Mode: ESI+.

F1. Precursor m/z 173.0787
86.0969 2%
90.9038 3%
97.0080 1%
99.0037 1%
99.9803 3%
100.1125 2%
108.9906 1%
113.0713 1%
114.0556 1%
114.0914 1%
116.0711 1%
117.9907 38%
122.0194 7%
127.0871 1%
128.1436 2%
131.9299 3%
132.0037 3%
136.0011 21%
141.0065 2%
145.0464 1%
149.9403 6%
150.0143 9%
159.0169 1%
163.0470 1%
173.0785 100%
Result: Ion formula probably C6H14NaO4+. The call may need more than this one scan. RT 39 s.

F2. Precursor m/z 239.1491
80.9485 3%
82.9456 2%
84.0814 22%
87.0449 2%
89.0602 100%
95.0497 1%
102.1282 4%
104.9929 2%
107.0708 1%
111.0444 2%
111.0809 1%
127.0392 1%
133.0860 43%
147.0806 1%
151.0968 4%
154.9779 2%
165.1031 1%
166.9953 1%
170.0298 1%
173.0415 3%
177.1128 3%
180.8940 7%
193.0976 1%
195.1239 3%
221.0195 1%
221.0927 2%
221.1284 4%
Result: Fragments with one fitting formula: 133.0860 C6H13O3+, 89.0602 C4H9O2+, 84.0814 C5H10N+. Formula: undetermined. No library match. RT 41 s.

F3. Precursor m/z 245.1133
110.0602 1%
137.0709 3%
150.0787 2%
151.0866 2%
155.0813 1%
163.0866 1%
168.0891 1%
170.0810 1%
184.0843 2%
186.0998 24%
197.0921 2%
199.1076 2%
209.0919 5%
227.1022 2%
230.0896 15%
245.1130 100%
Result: Likely Palythine, COC1=C(NCC(=O)O)CC(O)(CO)CC1=N (C10H16N2O5, [M+H]+). RT 44 s.
Structure candidates for C10H16N2O5 [M+H]+, most likely first: Palythine, COC1=C(NCC(=O)O)CC(O)(CO)CC1=N: 79% | something else: 21%
Fragment ions: 245.1130: C10H17N2O5+ (precursor) | 230.0896: C9H14N2O5+• | 227.1022: C10H15N2O4+ loss of H2O | 209.0919: C10H13N2O3+ loss of 2 H2O | 199.1076: C9H15N2O3+ loss of CH2O2 | 197.0921: C9H13N2O3+ loss of CH4O2 | 151.0866: C8H11N2O+ loss of C2H6O4 | 137.0709: C7H9N2O+

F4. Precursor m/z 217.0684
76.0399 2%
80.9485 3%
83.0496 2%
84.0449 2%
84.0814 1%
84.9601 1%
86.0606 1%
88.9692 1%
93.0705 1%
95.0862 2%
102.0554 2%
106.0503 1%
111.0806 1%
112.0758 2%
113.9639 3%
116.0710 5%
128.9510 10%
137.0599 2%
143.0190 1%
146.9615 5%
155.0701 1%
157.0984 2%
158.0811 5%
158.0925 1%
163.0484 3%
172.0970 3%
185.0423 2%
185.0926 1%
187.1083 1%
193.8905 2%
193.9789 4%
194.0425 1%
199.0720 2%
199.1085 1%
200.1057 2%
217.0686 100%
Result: Neutral losses: CH4O to 185.0423. Fragments with one fitting formula: 112.0758 C6H10NO+, 106.0503 C3H8NO3+, 86.0606 C4H8NO+, 84.0449 C4H6NO+. Formula: undetermined. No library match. RT 45 s.

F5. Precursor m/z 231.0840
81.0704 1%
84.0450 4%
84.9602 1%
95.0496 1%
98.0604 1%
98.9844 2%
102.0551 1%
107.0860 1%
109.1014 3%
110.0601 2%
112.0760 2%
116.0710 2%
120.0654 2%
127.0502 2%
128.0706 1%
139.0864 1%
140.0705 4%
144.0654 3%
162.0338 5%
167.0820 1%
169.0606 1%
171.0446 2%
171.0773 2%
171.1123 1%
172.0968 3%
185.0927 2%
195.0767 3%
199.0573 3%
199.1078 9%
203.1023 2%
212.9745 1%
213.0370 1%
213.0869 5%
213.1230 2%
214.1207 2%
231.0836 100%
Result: Ion formula probably C8H16NaO6+. The call may need more than this one scan. RT 45 s.

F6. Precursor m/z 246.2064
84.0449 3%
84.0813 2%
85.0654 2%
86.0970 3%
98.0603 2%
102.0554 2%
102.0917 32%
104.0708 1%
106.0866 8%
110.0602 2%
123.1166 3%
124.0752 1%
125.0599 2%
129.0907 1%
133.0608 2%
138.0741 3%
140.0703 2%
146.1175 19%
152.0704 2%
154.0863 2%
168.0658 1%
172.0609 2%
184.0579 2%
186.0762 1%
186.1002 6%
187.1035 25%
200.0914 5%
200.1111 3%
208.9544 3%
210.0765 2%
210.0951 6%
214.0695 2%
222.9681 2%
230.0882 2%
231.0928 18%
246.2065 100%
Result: Ion formula probably C13H28NO3+. RT 45 s.

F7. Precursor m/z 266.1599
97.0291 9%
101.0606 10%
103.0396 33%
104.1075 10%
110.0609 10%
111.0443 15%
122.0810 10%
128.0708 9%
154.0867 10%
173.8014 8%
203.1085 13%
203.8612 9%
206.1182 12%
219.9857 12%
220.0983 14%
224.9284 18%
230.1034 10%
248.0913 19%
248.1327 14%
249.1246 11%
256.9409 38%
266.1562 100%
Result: Ion formula probably C11H24NO6+. The call may need more than this one scan. RT 46 s.

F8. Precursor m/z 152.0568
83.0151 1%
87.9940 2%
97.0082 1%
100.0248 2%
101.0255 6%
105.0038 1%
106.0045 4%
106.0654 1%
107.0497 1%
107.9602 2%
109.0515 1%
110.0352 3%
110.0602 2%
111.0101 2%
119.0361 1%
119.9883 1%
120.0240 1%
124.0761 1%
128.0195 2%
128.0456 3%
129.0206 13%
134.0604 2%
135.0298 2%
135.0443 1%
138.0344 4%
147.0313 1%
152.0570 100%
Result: Composition C5H6N5O+; not identified further. This scan alone may not settle the call. RT 46 s.

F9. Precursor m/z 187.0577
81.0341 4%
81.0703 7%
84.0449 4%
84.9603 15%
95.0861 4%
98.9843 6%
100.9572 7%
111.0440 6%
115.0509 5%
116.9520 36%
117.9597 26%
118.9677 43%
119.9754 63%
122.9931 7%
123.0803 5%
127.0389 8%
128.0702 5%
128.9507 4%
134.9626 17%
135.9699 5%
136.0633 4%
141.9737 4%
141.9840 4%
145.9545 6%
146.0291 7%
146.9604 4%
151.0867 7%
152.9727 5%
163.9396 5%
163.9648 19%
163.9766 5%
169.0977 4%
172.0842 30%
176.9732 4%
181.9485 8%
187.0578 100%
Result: Ion formula probably C6H12NaO5+. The call may need more than this one scan. Some main peaks are unassigned, so the spectrum may be mixed. RT 47 s.

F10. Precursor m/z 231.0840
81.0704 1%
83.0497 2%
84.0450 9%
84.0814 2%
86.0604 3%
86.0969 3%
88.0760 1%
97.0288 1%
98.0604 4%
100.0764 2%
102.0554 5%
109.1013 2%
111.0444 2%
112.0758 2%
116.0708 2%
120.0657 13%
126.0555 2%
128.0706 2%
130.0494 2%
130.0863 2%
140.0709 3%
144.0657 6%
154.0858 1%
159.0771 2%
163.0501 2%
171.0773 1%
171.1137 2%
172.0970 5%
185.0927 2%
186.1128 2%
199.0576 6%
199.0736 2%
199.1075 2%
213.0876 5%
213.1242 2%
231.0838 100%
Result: Neutral losses: CH4O to 199.0576. Fragments with one fitting formula: 140.0709 C7H10NO2+, 128.0706 C6H10NO2+, 126.0555 C6H8NO2+, 120.0657 C4H10NO3+, 112.0758 C6H10NO+, 102.0554 C4H8NO2+, 98.0604 C5H8NO+, 88.0760 C4H10NO+, 86.0604 C4H8NO+, 84.0450 C4H6NO+, 81.0704 C6H9+. Formula: undetermined. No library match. RT 53 s.

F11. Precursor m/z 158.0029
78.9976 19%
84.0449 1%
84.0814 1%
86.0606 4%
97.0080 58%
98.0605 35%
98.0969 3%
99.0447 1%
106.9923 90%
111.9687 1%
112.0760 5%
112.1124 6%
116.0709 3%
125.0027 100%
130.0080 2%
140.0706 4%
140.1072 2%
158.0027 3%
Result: Formula: undetermined. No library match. RT 55 s.

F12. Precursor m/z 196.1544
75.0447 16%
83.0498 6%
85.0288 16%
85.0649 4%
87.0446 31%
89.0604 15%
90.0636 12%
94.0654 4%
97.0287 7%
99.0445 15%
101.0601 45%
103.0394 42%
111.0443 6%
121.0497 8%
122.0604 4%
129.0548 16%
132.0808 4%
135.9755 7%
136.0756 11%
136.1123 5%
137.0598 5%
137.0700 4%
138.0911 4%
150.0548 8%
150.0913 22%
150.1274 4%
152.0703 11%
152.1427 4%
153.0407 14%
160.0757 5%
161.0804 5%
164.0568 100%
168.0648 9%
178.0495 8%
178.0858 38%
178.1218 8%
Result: Ion formula probably C8H22NO4+. The call may need more than this one scan. RT 55 s.

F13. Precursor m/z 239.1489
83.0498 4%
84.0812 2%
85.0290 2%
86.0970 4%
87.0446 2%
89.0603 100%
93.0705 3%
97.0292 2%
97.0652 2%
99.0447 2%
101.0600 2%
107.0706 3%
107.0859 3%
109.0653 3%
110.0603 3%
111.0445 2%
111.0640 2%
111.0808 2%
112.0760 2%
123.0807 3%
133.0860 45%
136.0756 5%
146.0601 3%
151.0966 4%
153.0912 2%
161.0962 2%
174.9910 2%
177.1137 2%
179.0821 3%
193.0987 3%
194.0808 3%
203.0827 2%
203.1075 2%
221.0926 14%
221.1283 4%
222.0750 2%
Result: Tentative formulas, best first: C10H23O6+ (score 0.83, explains 53%). Top candidate: [M+H]+ of C10H22O6. If C10H23O6+: fragments: 133.0860 C6H13O3+, 89.0603 C4H9O2+. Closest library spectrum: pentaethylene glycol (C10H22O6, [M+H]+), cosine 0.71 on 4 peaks; too weak to name it. RT 55 s.

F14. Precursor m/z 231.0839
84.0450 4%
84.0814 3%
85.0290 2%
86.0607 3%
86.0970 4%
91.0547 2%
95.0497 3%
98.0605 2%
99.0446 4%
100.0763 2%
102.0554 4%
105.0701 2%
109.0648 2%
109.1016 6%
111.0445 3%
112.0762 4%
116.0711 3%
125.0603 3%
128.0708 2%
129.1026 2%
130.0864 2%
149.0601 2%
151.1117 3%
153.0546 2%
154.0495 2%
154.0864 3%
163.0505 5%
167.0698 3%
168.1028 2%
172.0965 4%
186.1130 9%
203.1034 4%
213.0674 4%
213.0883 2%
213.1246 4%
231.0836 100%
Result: Fragments with one fitting formula: 154.0864 C8H12NO2+, 154.0495 C7H8NO3+, 128.0708 C6H10NO2+, 112.0762 C6H10NO+, 105.0701 C8H9+, 102.0554 C4H8NO2+, 100.0763 C5H10NO+, 98.0605 C5H8NO+, 95.0497 C6H7O+, 91.0547 C7H7+, 84.0814 C5H10N+. Formula: undetermined. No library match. RT 59 s.

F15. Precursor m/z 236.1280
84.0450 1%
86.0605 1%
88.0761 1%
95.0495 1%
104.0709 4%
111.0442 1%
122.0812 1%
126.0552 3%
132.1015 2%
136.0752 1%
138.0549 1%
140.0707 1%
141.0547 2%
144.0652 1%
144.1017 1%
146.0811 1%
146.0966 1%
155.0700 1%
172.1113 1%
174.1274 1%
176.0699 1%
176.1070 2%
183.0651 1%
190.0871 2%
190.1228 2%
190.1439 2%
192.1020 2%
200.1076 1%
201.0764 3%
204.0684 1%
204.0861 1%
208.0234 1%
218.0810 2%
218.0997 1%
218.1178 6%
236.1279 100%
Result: Likely formula C13H17NO3 ([M+H]+, ion C13H18NO3+). RT 60 s.
Structure candidates for C13H17NO3 [M+H]+, most likely first: CC(O)C(NCC=Cc1ccccc1)C(=O)O: 7% | Virosine B, O=C1C=C2CC3C(O)CC2(O1)C1CCCCN31: 6% | something else: 87%
Fragment ions: 236.1279: C13H18NO3+ (precursor) | 218.1178: C13H16NO2+ loss of H2O | 200.1076: C13H14NO+ loss of 2 H2O | 192.1020: C11H14NO2+ loss of C2H4O | 190.1228: C12H16NO+ loss of CH2O2 | 190.0871: C11H12NO2+ loss of C2H6O | 176.1070: C11H14NO+ loss of C2H4O2 | 176.0699: C10H10NO2+ loss of C3H8O | 174.1274: C12H16N+ loss of CH2O3 | 172.1113: C12H14N+ loss of CH2O2 + H2O | 155.0700: C8H11O3+ loss of C5H7N | 146.0966: C10H12N+ loss of C3H6O3 | 146.0811: C6H12NO3+ loss of C7H6 | 144.1017: C7H14NO2+ loss of C6H4O | 144.0652: C6H10NO3+ loss of C7H8 | 141.0547: C7H9O3+ loss of C6H9N | 140.0707: C7H10NO2+ loss of C6H8O | 138.0549: C7H8NO2+ loss of C6H10O | 136.0752: C8H10NO+ | 132.1015: C6H14NO2+ | 126.0552: C6H8NO2+ | 122.0812: C4H12NO3+ | 111.0442: C6H7O2+ | 104.0709: C4H10NO2+ | 95.0495: C6H7O+ | 88.0761: C4H10NO+ | 86.0605: C4H8NO+ | 84.0450: C4H6NO+

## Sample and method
Source given for the study: environmental samples
MS platform: Q Exactive
Preparation in this study: Seawater (400 mL) solid phase extraction on PPL cartridges, eluted with 100% methanol; reverse phase C18 LC-MS/MS on Q Exactive.
Sample: depth (m): 11; method: C18 reverse phase, Q Exactive; setting: nearshore; extract: solid phase extraction (PPL), methanol elution; material: seawater dissolved organic matter
Dataset: DOM samples from Aruba 2019
Keywords: dissolved organic matter
